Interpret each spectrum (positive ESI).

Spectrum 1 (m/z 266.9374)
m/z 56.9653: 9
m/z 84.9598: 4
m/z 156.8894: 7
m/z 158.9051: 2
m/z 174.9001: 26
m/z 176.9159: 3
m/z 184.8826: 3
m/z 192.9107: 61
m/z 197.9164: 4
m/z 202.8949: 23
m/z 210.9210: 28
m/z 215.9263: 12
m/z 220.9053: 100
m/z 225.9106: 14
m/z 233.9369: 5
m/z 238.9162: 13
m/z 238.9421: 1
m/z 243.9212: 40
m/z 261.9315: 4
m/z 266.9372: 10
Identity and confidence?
Likely inorganic or metal-containing ion. Confidence 0.80. Elutes at 12.1 min.

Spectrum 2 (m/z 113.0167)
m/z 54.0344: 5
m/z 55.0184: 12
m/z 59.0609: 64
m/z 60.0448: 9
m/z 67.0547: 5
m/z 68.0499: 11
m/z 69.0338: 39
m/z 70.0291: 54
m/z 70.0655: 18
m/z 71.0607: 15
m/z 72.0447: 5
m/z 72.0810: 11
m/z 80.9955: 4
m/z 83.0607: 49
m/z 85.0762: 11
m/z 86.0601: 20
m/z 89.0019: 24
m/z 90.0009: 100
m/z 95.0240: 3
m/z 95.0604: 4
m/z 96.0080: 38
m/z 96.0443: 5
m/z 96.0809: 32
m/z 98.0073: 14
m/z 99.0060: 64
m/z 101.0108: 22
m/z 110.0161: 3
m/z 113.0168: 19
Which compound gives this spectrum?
Not annotated. Elutes at 12.1 min.

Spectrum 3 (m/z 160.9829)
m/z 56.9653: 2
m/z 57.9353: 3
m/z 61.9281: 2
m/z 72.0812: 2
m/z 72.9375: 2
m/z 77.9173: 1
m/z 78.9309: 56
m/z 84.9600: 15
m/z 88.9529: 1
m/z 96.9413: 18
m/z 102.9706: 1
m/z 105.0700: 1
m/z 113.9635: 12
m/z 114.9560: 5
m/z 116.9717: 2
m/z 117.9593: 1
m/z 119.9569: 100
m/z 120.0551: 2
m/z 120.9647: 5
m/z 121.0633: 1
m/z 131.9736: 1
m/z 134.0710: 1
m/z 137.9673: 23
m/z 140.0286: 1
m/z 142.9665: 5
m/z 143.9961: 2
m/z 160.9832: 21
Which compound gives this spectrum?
Likely inorganic or metal-containing ion. Confidence 0.80. Elutes at 12.1 min.

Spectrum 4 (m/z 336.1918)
m/z 66.0343: 3 = C4H4N+
m/z 69.0181: 1
m/z 82.0654: 1 = C5H8N+
m/z 107.0604: 16 = C6H7N2+
m/z 124.0868: 11 = C6H10N3+
m/z 131.0599: 1 = C8H7N2+
m/z 147.0914: 2 = C9H11N2+
m/z 148.0862: 6
m/z 149.0817: 1
m/z 169.8814: 1
m/z 170.8809: 1
m/z 172.0866: 7 = C10H10N3+
m/z 189.1124: 3
m/z 204.8934: 1
m/z 213.1129: 20 = C12H13N4+
m/z 230.1389: 9
m/z 230.8761: 1
m/z 231.8741: 1
m/z 237.1129: 3 = C14H13N4+
m/z 254.1391: 8
m/z 255.1336: 1
m/z 264.1985: 1
m/z 270.8682: 1
m/z 271.8702: 1
m/z 278.1392: 4
m/z 295.1663: 3 = C16H19N6+
m/z 319.1655: 1
m/z 336.1918: 100 = C18H22N7+ precursor
What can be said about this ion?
C18H22N7+; most likely C18H21N7 as [M+H]+. No structure assigned. Confidence 0.87. Elutes at 12.1 min.

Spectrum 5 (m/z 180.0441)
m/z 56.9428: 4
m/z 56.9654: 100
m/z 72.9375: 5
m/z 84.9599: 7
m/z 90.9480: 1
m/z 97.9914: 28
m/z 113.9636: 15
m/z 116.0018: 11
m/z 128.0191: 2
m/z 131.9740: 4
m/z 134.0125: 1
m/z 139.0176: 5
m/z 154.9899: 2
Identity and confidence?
Probably not a sample metabolite as such: calcium adduct ion, CaC6H10N3O+. Confidence 0.77. Elutes at 12.2 min.

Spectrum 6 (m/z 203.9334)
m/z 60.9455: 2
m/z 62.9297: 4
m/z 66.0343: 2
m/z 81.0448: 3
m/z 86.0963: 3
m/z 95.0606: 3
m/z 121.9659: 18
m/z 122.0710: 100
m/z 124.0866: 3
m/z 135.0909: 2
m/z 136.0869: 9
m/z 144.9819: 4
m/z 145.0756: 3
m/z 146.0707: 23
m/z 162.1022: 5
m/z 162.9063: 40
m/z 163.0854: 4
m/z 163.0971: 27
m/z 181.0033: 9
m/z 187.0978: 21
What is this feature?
Likely inorganic or metal-containing ion. This scan alone may not settle the call. Confidence 0.78. Elutes at 12.1 min.

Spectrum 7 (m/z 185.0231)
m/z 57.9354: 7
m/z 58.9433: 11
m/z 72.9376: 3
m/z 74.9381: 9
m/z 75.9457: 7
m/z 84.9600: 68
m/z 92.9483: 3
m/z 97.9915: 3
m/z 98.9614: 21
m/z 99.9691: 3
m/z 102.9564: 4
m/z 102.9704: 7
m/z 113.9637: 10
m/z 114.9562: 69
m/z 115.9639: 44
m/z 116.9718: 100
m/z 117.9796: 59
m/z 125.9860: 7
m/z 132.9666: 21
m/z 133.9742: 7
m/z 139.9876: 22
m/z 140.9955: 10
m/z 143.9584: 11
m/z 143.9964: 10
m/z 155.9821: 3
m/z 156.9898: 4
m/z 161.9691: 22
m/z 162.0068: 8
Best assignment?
Likely inorganic or metal-containing ion. Confidence 0.80. Elutes at 12.2 min.

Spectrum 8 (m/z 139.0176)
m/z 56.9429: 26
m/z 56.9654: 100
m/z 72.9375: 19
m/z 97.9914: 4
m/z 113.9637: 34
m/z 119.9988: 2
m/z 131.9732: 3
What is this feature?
Likely inorganic or metal-containing ion. Confidence 0.80. Elutes at 12.2 min.

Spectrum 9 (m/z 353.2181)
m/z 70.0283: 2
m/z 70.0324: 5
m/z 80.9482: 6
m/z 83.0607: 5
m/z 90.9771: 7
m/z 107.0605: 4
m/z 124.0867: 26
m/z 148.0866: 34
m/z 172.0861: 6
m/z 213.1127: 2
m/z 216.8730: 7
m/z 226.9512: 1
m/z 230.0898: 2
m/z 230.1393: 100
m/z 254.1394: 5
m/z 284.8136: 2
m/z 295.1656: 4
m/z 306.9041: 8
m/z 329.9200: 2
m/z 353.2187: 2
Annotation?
Small ions: 124.0867 C6H10N3+, 83.0607 C4H7N2+. Elutes at 12.1 min.

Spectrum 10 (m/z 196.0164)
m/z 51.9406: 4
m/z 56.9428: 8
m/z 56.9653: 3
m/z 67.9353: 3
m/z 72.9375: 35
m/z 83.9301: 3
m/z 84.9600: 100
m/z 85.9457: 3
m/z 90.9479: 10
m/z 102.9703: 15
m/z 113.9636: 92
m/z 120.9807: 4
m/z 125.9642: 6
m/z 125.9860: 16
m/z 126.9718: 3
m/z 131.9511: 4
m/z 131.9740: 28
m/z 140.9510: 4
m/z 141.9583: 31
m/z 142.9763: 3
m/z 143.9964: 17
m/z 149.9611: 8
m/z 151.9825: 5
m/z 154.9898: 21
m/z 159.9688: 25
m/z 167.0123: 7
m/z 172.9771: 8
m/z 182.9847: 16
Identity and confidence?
Likely inorganic or metal-containing ion. Confidence 0.80. Elutes at 12.2 min.

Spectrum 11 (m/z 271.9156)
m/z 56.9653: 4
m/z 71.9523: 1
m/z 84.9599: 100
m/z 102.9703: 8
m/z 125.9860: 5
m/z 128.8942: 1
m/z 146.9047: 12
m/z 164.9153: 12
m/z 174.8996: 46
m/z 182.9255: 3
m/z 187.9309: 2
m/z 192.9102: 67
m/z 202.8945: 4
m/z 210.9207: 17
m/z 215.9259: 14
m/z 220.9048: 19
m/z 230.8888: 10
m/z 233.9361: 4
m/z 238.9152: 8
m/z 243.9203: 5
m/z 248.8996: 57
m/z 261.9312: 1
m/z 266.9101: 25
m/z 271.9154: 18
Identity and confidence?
Likely inorganic or metal-containing ion. Confidence 0.80. Elutes at 12.2 min.

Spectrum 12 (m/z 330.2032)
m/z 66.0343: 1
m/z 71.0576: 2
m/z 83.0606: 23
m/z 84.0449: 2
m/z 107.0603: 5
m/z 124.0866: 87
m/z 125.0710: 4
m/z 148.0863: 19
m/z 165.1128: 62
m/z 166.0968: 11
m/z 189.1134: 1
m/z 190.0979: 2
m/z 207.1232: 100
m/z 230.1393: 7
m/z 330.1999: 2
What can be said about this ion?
Small ions: 165.1128 C7H17O4+, 124.0866 C6H10N3+, 107.0603 C6H7N2+, 83.0606 C4H7N2+. Elutes at 12.1 min.

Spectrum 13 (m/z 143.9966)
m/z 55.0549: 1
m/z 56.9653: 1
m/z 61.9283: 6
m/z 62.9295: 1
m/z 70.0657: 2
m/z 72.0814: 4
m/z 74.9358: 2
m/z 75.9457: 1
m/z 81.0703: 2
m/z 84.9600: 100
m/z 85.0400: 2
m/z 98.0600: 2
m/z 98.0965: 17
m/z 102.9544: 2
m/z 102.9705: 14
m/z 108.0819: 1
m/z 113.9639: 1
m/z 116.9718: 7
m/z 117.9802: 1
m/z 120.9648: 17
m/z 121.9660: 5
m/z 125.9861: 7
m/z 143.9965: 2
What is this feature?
Likely inorganic or metal-containing ion. Confidence 0.80. Elutes at 12.2 min.

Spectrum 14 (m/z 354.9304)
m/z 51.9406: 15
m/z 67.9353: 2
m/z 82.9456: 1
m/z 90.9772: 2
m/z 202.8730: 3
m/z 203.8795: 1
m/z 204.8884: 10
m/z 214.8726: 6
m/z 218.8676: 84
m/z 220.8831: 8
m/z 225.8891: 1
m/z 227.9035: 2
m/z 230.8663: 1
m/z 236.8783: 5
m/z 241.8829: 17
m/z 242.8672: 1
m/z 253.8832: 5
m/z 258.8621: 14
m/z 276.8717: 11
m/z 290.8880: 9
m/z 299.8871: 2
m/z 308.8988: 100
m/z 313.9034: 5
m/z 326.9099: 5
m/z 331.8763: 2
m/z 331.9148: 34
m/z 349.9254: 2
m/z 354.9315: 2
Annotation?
Likely inorganic or metal-containing ion. Confidence 0.80. Elutes at 12.1 min.

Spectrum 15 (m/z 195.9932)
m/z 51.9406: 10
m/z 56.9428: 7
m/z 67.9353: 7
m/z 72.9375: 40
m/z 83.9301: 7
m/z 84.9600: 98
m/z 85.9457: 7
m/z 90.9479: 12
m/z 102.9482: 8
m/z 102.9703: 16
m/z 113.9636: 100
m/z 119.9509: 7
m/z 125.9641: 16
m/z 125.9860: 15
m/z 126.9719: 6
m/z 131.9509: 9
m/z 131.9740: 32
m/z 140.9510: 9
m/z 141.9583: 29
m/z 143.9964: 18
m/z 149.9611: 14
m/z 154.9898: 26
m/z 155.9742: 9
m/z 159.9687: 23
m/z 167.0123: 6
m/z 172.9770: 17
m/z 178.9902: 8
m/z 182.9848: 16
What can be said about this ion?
Likely inorganic or metal-containing ion. Confidence 0.80. Elutes at 12.2 min.

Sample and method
Instrument: Q Exactive Plus
Setting: city: McLoud
State: OK
Method: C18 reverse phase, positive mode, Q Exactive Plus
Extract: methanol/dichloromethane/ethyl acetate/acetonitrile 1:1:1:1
Material: backyard soil
Study: Universtiy of Oklahoma USA soils 2019
